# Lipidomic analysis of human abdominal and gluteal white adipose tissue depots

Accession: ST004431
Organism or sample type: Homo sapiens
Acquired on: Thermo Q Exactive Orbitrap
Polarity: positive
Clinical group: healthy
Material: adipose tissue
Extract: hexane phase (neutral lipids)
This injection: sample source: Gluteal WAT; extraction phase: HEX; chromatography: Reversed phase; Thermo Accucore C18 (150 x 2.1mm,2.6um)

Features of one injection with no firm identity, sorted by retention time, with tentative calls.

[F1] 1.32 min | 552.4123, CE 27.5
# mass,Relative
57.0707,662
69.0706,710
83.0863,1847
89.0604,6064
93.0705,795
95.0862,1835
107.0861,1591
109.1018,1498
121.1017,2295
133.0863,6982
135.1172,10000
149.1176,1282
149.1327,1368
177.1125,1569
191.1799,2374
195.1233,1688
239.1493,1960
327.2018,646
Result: Tentative composition C28H58NO9+. Confidence 0.64.
Annotated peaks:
  239.1493 = C10H23O6+
  195.1233 = C8H19O5+
  191.1799 = C14H23+
  177.1125 = C8H17O4+
  133.0863 = C6H13O3+
  109.1018 = C8H13+
  107.0861 = C8H11+
  95.0862 = C7H11+
  93.0705 = C7H9+
  89.0604 = C4H9O2+
  83.0863 = C6H11+
  69.0706 = C5H9+
  57.0707 = C4H9+

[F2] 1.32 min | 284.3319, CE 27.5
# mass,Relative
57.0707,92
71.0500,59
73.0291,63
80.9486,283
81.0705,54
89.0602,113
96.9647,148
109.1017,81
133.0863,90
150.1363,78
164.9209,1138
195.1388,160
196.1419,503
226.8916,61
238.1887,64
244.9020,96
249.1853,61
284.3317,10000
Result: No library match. No formula scored well. Fragments with one fitting formula: 73.0291 C3H5O2+, 71.0500 C4H7O+.

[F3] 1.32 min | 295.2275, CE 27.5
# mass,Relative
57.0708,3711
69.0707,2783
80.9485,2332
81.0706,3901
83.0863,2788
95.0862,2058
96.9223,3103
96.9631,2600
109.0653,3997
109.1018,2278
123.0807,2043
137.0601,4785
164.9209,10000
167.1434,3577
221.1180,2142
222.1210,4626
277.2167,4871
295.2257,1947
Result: Ion C18H31O3+, likely [M+H]+ of C18H30O3; structure open. Confidence 0.76.
Annotated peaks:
  295.2257 = C18H31O3+ (precursor)
  277.2167 = C18H29O2+ loss of H2O
  167.1434 = C11H19O+
  137.0601 = C8H9O2+
  123.0807 = C8H11O+
  109.1018 = C8H13+
  109.0653 = C7H9O+
  95.0862 = C7H11+
  83.0863 = C6H11+
  81.0706 = C6H9+
  69.0707 = C5H9+
  57.0708 = C4H9+

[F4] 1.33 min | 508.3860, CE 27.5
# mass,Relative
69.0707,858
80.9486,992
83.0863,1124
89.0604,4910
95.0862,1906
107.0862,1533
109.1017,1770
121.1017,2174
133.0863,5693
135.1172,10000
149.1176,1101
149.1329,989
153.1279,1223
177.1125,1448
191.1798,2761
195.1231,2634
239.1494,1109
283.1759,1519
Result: Ion C26H54NO8+, likely [M+NH4]+ of C26H50O8; structure open. Confidence 0.77.
Annotated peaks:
  283.1759 = C12H27O7+
  239.1494 = C10H23O6+
  195.1231 = C8H19O5+
  191.1798 = C14H23+
  177.1125 = C8H17O4+
  153.1279 = C10H17O+
  133.0863 = C6H13O3+
  109.1017 = C8H13+
  107.0862 = C8H11+
  95.0862 = C7H11+
  89.0604 = C4H9O2+
  83.0863 = C6H11+
  69.0707 = C5H9+

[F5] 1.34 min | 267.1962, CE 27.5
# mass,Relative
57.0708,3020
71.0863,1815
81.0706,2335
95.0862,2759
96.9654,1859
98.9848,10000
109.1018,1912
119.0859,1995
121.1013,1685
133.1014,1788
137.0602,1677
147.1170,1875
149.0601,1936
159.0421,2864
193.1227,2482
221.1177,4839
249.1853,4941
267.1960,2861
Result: Composition C16H27O3+; not identified further. Confidence 0.98.
Annotated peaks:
  267.1960 = C16H27O3+ (precursor)
  249.1853 = C16H25O2+ loss of H2O
  193.1227 = C12H17O2+ loss of C4H10O
  147.1170 = C11H15+
  137.0602 = C8H9O2+
  133.1014 = C10H13+
  119.0859 = C9H11+
  109.1018 = C8H13+
  95.0862 = C7H11+
  81.0706 = C6H9+
  71.0863 = C5H11+
  57.0708 = C4H9+

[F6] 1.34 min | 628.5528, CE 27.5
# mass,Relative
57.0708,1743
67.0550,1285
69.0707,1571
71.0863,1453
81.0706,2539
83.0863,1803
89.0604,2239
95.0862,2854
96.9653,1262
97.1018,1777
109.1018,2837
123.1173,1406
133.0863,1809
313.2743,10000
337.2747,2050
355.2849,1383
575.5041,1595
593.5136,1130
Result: Tentative composition C37H74NO6+.
Annotated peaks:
  355.2849 = C21H39O4+
  337.2747 = C21H37O3+
  313.2743 = C19H37O3+
  109.1018 = C8H13+
  97.1018 = C7H13+
  95.0862 = C7H11+
  83.0863 = C6H11+
  81.0706 = C6H9+
  71.0863 = C5H11+
  69.0707 = C5H9+
  67.0550 = C5H7+
  57.0708 = C4H9+

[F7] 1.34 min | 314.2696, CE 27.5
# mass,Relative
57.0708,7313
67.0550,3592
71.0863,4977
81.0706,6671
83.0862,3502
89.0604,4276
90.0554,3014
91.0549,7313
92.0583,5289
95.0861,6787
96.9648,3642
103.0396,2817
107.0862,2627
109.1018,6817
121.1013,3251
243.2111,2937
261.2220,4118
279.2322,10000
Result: Composition C18H36NO3+; not identified further. Confidence 1.00.
Annotated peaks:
  261.2220 = C18H29O+ loss of 2 H2O + NH3
  243.2111 = C18H27+ loss of H9NO3
  109.1018 = C8H13+
  107.0862 = C8H11+
  103.0396 = C4H7O3+
  95.0861 = C7H11+
  91.0549 = C7H7+
  83.0862 = C6H11+
  81.0706 = C6H9+
  71.0863 = C5H11+
  67.0550 = C5H7+
  57.0708 = C4H9+

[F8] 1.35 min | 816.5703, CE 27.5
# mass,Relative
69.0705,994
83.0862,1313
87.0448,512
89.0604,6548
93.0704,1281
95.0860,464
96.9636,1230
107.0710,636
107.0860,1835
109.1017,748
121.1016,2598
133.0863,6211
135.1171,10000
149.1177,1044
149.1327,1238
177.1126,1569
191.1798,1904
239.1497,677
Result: Tentative composition C40H82NO15+. The call may need more than this one scan. Confidence 0.83.
Annotated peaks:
  239.1497 = C10H23O6+
  191.1798 = C14H23+
  177.1126 = C8H17O4+
  133.0863 = C6H13O3+
  109.1017 = C8H13+
  107.0860 = C8H11+
  107.0710 = C4H11O3+
  95.0860 = C7H11+
  93.0704 = C7H9+
  89.0604 = C4H9O2+
  87.0448 = C4H7O2+
  83.0862 = C6H11+
  69.0705 = C5H9+
Chance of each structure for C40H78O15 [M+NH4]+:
  CCCCCCCC(=O)OCCOCCOCCOCCOCCOCCOCCOCCOCCOCCOCCOCCOC(=O)CCCCCCC (31%)
  CCCCCCCCCC(=O)OCCOCCOCCOCCOCCOCCOCCOCCOCCOCCOCCOCCOC(=O)CCCCC (8%)
  CCCCC(CC)C(=O)OCCOCCOCCOCCOCCOCCOCCOCCOCCOCCOCCOCCOC(=O)C(CC)CCCC (8%)
  CCCCCCCC(=O)OCCOCCOCCOCCOCCOCCOCCOCCOCCOCCOCCOCCOC(=O)C(CC)CCCC (6%)
  other (47%)

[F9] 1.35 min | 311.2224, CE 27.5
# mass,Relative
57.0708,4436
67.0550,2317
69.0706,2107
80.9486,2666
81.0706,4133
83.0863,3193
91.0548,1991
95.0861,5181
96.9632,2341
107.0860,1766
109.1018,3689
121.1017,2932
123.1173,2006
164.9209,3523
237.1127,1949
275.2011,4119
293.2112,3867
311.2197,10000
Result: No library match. No formula scored well. Neutral losses: 2 H2O to 275.2011. Fragments with one fitting formula: 109.1018 C8H13+, 107.0860 C8H11+, 95.0861 C7H11+, 91.0548 C7H7+, 83.0863 C6H11+, 81.0706 C6H9+, 69.0706 C5H9+, 67.0550 C5H7+. Possible markers: 91.0548 (benzyl or tropylium).

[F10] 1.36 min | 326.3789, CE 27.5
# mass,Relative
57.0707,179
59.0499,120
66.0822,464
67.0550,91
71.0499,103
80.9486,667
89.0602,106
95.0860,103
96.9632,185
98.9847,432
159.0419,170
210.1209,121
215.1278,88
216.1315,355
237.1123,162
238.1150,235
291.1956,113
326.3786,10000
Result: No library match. No formula scored well. Fragments with one fitting formula: 95.0860 C7H11+, 89.0602 C4H9O2+, 71.0499 C4H7O+, 67.0550 C5H7+, 59.0499 C3H7O+, 57.0707 C4H9+. Possible markers: 89.0602 (polyethylene glycol unit).

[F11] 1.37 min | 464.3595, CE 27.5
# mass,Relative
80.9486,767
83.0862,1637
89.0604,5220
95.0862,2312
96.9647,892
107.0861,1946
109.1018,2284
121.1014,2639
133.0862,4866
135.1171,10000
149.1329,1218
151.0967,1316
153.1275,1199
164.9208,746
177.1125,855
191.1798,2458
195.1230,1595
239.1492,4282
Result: Tentative composition C24H50NO7+. The call may need more than this one scan. Confidence 0.81.
Annotated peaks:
  239.1492 = C10H23O6+
  195.1230 = C8H19O5+
  191.1798 = C14H23+
  153.1275 = C10H17O+
  151.0967 = C6H15O4+
  109.1018 = C8H13+
  107.0861 = C8H11+
  95.0862 = C7H11+
  83.0862 = C6H11+
Chance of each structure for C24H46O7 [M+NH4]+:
  Tetraethylene glycol di(2-ethylhexanoate), CCCCC(CC)C(=O)OCCOCCOCCOCCOC(=O)C(CC)CCCC (48%)
  2-[2-[2-(2-octanoyloxyethoxy)ethoxy]ethoxy]ethyl octanoate, CCCCCCCC(=O)OCCOCCOCCOCCOC(=O)CCCCCCC (3%)
  other (49%)

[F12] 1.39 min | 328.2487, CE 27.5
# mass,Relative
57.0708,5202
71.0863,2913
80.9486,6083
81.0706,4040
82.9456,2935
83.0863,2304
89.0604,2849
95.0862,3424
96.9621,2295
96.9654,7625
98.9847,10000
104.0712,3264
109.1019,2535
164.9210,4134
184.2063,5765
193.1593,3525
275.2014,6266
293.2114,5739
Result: Composition C18H34NO4+; not identified further. This scan alone may not settle the call. Confidence 0.96. The spectrum may be mixed.
Annotated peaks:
  275.2014 = C18H27O2+ loss of 2 H2O + NH3
  193.1593 = C13H21O+
  184.2063 = C12H26N+
  109.1019 = C8H13+
  95.0862 = C7H11+
  83.0863 = C6H11+
  81.0706 = C6H9+
  71.0863 = C5H11+
  57.0708 = C4H9+

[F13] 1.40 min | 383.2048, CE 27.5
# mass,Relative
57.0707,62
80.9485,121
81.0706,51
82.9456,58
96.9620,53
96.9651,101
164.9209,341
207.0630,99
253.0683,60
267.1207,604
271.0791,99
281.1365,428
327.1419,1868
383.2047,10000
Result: Composition C18H32NaO7+; not identified further.

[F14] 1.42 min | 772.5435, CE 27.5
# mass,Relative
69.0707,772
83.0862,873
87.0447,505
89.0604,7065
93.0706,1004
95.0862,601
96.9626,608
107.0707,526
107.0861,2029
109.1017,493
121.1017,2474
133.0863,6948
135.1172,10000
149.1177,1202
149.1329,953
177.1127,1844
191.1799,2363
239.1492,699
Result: Tentative composition C38H78NO14+. The call may need more than this one scan. Confidence 0.80.
Annotated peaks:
  239.1492 = C10H23O6+
  191.1799 = C14H23+
  177.1127 = C8H17O4+
  133.0863 = C6H13O3+
  109.1017 = C8H13+
  107.0861 = C8H11+
  107.0707 = C4H11O3+
  95.0862 = C7H11+
  93.0706 = C7H9+
  89.0604 = C4H9O2+
  87.0447 = C4H7O2+
  83.0862 = C6H11+
  69.0707 = C5H9+

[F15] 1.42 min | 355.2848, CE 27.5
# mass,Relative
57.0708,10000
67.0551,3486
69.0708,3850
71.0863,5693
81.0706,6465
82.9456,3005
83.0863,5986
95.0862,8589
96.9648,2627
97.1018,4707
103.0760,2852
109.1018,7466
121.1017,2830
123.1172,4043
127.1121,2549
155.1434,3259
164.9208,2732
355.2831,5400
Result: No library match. No formula scored well. Fragments with one fitting formula: 155.1434 C10H19O+, 127.1121 C8H15O+, 109.1018 C8H13+, 103.0760 C5H11O2+, 97.1018 C7H13+, 95.0862 C7H11+, 83.0863 C6H11+, 81.0706 C6H9+, 71.0863 C5H11+, 67.0551 C5H7+.
